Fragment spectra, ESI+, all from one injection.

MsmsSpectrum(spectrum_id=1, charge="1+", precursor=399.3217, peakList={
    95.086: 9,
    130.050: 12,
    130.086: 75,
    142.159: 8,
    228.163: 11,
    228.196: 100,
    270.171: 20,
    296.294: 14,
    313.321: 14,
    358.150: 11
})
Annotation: Ion formula probably C22H43N2O4+. Confidence 0.66. Observed at 10.3 min.
Assigned peaks: 270.171: C14H24NO4+; 228.196: C13H26NO2+; 142.159: C9H20N+; 130.086: C6H12NO2+; 130.050: C5H8NO3+; 95.086: C7H11+
Structure candidates for C22H42N2O4 [M+H]+, most likely first: 2,6-bis(octanoylamino)hexanoic acid, CCCCCCCC(=O)NCCCCC(NC(=O)CCCCCCC)C(=O)O (0.18); 2-(butanoylamino)-6-(dodecanoylamino)hexanoic acid, CCCCCCCCCCCC(=O)NCCCCC(NC(=O)CCC)C(=O)O (0.16); other (0.66)

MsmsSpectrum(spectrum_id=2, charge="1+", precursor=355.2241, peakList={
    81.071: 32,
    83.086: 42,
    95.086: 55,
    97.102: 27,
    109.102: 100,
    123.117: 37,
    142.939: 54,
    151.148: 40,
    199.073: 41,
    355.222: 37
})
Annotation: Ion C16H36O6P+, likely [M+H]+ of C16H35O6P; structure open. Likely class: Organic phosphoric acids and derivatives. This scan alone may not settle the call. Confidence 0.91. Observed at 10.4 min.
Assigned peaks: 355.222: precursor; 199.073: C6H16O5P+; 151.148: C11H19+; 123.117: C9H15+; 109.102: C8H13+; 97.102: C7H13+; 95.086: C7H11+; 83.086: C6H11+; 81.071: C6H9+
Structure candidates for C16H35O6P [M+H]+, most likely first: CCCCOCCOP(=O)(OCCCC)OCCOCCCC (in silico) (0.20); other (0.80)

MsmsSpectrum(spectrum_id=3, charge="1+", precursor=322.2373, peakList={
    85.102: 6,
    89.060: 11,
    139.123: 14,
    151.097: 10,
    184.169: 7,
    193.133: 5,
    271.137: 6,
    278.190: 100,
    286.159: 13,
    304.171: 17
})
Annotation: Ion formula probably C19H32NO3+. Another ion of the same compound would help confirm this. Observed at 10.4 min.

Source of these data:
Source given for the study: environmental samples
MS platform: Q Exactive
Study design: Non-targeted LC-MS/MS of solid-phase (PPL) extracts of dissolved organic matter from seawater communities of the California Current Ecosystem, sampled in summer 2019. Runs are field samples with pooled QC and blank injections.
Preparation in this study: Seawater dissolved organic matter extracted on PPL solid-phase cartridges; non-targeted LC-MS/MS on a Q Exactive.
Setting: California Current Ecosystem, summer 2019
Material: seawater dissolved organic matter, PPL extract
Extract: PPL solid-phase extraction
Study: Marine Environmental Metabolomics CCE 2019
